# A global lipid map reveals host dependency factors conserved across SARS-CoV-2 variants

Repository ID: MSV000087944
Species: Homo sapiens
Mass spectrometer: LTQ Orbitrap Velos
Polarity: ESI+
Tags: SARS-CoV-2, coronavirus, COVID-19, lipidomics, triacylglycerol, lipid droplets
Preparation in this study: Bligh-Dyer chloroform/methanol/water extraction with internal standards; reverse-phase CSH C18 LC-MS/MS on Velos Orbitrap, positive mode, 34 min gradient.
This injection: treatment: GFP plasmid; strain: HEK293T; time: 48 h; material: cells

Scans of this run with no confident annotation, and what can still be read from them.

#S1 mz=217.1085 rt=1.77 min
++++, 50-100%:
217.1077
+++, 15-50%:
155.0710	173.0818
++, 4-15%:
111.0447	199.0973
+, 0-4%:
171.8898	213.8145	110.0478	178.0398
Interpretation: Precursor loses H2O to 199.0973. Formula candidates: C10H17O5+, score 0.79. The first would be C10H16O5 as [M+H]+. Under C10H17O5+: peaks explained: 199.0973 C10H15O4+, 173.0818 C8H13O4+, 155.0710 C8H11O3+, 111.0447 C6H7O2+. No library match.

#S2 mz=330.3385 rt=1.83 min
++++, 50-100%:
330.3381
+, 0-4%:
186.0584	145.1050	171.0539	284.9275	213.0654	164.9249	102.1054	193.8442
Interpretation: The ion is C20H44NO2+. A better scan would help confirm this.

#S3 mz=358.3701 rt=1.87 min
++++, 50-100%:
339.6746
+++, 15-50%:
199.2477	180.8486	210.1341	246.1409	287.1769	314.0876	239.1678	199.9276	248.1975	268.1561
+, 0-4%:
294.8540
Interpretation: Ion formula probably C22H48NO2+. A better scan would help confirm this. Much of the strong signal is not assigned to this ion.

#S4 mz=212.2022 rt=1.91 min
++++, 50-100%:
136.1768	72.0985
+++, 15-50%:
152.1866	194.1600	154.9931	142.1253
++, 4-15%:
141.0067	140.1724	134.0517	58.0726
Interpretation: The ion is C13H26NO+. A better scan would help confirm this. Much of the strong signal is not assigned to this ion.

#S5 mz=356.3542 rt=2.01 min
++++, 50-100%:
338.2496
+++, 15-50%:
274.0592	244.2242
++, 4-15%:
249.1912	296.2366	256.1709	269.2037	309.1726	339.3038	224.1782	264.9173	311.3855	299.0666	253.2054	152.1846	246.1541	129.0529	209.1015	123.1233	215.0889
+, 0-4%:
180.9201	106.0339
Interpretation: Ion formula probably C22H46NO2+. A better scan would help confirm this. Much of the strong signal is not assigned to this ion.

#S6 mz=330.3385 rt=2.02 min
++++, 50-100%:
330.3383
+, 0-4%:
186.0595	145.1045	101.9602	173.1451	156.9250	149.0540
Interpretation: The ion is C20H44NO2+. A better scan would help confirm this.

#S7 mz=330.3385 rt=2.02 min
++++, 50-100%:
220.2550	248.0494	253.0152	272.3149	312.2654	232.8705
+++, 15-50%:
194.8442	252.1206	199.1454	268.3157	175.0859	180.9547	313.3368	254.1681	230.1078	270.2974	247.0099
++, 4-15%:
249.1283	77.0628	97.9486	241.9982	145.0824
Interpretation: Ion formula probably C20H44NO2+. A better scan would help confirm this. Much of the strong signal is not assigned to this ion.

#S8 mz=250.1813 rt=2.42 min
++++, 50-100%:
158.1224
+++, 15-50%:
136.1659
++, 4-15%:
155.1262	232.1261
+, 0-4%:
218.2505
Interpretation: Ion formula probably C15H24NO2+. Much of the strong signal is not assigned to this ion.

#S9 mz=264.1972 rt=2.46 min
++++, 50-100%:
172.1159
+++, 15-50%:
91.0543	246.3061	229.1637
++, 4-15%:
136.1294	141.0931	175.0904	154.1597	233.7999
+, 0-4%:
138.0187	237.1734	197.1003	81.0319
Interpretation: Ion formula probably C16H26NO2+. Much of the strong signal is not assigned to this ion.

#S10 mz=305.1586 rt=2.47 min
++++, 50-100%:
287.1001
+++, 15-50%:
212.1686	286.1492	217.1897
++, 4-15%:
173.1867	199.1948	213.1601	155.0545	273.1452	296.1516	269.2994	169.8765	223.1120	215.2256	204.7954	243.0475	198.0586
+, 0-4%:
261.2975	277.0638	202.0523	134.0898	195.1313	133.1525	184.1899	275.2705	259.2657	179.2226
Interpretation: The ion is C12H26NaO7+. This ion alone may not settle the call. Much of the strong signal is not assigned to this ion.

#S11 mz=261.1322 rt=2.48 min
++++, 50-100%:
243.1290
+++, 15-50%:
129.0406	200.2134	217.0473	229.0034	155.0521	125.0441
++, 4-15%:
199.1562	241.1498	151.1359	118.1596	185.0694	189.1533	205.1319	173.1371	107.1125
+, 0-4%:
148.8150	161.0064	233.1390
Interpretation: Ion formula probably C10H22NaO6+. A better scan would help confirm this. Much of the strong signal is not assigned to this ion.

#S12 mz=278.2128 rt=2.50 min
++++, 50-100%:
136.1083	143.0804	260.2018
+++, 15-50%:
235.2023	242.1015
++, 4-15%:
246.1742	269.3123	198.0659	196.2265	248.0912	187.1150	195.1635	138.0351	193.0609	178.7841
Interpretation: Ion formula probably C17H28NO2+. Much of the strong signal is not assigned to this ion.

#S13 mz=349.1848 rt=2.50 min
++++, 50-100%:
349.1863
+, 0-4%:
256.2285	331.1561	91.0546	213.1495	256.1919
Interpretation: Ion formula probably C14H30NaO8+. This ion alone may not settle the call.

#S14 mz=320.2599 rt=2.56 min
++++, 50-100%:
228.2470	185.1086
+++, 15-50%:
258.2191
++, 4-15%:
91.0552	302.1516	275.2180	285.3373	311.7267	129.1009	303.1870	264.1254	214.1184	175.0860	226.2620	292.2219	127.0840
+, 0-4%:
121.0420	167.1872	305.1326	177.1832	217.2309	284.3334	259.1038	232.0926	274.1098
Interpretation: Ion formula probably C20H34NO2+. Much of the strong signal is not assigned to this ion.

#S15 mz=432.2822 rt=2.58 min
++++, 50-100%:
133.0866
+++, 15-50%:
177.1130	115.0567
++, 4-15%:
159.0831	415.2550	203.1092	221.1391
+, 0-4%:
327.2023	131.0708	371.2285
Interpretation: [M+NH4]+ of C18H38O10, probably Nonaethylene glycol, OCCOCCOCCOCCOCCOCCOCCOCCOCCO. Class: Organooxygen compounds. Confidence 0.90.
Annotated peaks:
415.2550: C18H39O10+
221.1391: C10H21O5+ (*CCOCCOCCOCCOCCO)
177.1130: C8H17O4+ (*CCOCCOCCOCCO)
133.0866: C6H13O3+ (*CCOCCOCCO)
Possible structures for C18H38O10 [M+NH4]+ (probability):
90% Nonaethylene glycol, OCCOCCOCCOCCOCCOCCOCCOCCOCCO
10% none of these

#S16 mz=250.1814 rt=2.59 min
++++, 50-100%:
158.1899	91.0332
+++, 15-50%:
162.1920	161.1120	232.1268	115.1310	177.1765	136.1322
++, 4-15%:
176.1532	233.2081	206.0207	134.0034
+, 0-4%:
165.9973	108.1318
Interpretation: Ion formula probably C15H24NO2+. A better scan would help confirm this. Much of the strong signal is not assigned to this ion.
